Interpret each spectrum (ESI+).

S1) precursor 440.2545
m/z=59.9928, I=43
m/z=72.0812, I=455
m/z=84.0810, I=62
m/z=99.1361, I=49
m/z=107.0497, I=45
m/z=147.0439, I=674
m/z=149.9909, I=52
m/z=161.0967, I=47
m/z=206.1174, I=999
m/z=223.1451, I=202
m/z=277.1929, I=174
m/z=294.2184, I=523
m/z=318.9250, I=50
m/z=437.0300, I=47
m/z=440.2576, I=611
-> Formula candidates: C25H34N3O4+, score 0.87. If right, neutral C25H33N3O4, [M+H]+. If C25H34N3O4+: main product ions: 294.2184 C16H28N3O2+, 223.1451 C12H19N2O2+, 206.1174 C12H16NO2+, 161.0967 C11H13O+, 147.0439 C9H7O2+, 107.0497 C7H7O+, 84.0810 C5H10N+, 72.0812 C4H10N+. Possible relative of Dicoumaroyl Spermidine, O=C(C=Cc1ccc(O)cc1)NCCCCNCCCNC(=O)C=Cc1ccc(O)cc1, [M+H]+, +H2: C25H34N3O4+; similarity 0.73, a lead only. It comes off at 2.9 min.

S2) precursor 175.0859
m/z=70.0655, I=35
m/z=88.0218, I=73
m/z=92.9004, I=53
m/z=105.0053, I=40
m/z=130.0323, I=56
m/z=146.0601, I=999 (C9H8NO+ loss of CH3N)
m/z=147.0636, I=218
m/z=151.9381, I=90
m/z=175.0874, I=200 (C10H11N2O+ precursor)
-> C10H11N2O+; most likely C10H10N2O as [M+H]+. No structure assigned. This scan alone may not settle the call. It comes off at 2.4 min.
Chance of each structure for C10H10N2O [M+H]+: spiro[1H-indole-3,3'-azetidine]-2-one, O=C1Nc2ccccc2C12CNC2 (12%); O=C1Nc2ccccc2C12CCN2 (in silico) (12%); something else (76%)

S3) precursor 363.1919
m/z=81.0624, I=11
m/z=84.0809, I=29 (C5H10N+)
m/z=97.0145, I=13
m/z=101.0596, I=17 (C5H9O2+)
m/z=163.0863, I=24 (C9H11N2O+)
m/z=200.8038, I=12
m/z=263.1398, I=124 (C14H19N2O3+)
m/z=321.2887, I=15
m/z=361.3483, I=16
m/z=363.1912, I=999 (C19H27N2O5+ precursor)
-> Ion formula probably C19H27N2O5+. This scan alone may not settle the call. It comes off at 2.2 min.
Chance of each structure for C19H26N2O5 [M+H]+: CC(C)(C)OC(=O)N1CCCC1C(=O)NC(Cc1ccccc1)C(=O)O (24%); CC(C)(C)OC(=O)NC(Cc1ccccc1)C(=O)N1CCCC1C(=O)O (12%); something else (64%)

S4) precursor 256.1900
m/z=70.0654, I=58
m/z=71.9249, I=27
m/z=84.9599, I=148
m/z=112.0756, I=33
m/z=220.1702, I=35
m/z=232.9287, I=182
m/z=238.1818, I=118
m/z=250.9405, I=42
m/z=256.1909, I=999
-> The ion is C14H26NO3+. This scan alone may not settle the call. It comes off at 2.1 min.

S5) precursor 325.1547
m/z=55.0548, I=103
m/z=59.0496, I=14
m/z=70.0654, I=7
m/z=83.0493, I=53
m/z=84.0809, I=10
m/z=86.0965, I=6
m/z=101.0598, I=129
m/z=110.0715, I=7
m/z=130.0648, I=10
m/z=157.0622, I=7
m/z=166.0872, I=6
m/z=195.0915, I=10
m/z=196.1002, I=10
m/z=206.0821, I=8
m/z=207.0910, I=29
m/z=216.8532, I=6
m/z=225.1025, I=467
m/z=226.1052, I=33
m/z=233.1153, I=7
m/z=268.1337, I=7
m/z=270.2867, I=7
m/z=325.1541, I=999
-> Formula candidates: C19H21N2O3+, score 0.84. If right, neutral C19H20N2O3, [M+H]+. If C19H21N2O3+: peaks explained: 225.1025 C14H13N2O+, 207.0910 C14H11N2+, 101.0598 C5H9O2+, 83.0493 C5H7O+, 55.0548 C4H7+. It comes off at 2.7 min.

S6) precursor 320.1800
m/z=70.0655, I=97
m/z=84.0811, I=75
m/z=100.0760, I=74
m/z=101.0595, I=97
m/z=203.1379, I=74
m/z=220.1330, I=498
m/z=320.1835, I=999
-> Low-mass fragments fit 101.0595 C5H9O2+, 100.0760 C5H10NO+, 84.0811 C5H10N+, 70.0655 C4H8N+. Possible markers: 84.0811 (lysine or pipecolate immonium), 70.0655 (proline immonium). It comes off at 2.6 min.

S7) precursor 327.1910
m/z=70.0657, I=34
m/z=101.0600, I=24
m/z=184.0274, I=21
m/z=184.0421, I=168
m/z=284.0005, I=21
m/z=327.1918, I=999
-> Low-mass fragments fit 101.0600 C5H9O2+, 70.0657 C4H8N+. Possible markers: 70.0657 (proline immonium). It comes off at 2.1 min.

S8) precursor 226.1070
m/z=55.0547, I=106 (C4H7+)
m/z=70.0655, I=56 (C4H8N+)
m/z=81.1116, I=55
m/z=83.0495, I=91 (C5H7O+)
m/z=84.0813, I=60 (C5H10N+)
m/z=97.0653, I=56 (C6H9O+)
m/z=101.0598, I=354 (C5H9O2+)
m/z=109.9096, I=60
m/z=125.0710, I=57
m/z=126.0552, I=710 (C6H8NO2+)
m/z=155.0707, I=77 (C8H11O3+ loss of C3H5NO)
m/z=161.0600, I=77 (C10H9O2+ loss of CH7NO2)
m/z=162.0625, I=69
m/z=185.9717, I=62
m/z=209.1288, I=110
m/z=226.1077, I=999 (C11H16NO4+ precursor)
-> C11H16NO4+; most likely C11H15NO4 as [M+H]+. No structure assigned. It comes off at 2.4 min.
Chance of each structure for C11H15NO4 [M+H]+: 5-(3-hydroxy-2-methyl-4-oxo-1-pyridinyl)pentanoic acid, Cc1c(O)c(=O)ccn1CCCCC(=O)O (16%); Cc1cc(O)cc(=O)n1CCCCC(=O)O (in silico) (6%); something else (78%)

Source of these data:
Organism or sample type: Rattus norvegicus
MS platform: Q Exactive
Preparation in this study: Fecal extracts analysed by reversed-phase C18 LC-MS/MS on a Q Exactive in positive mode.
Material: feces
Treatment: control diet
Data set: ONR Primary - Rat - fecal
Tags: ONR, Stool, metabolomics, sleep, GNPS
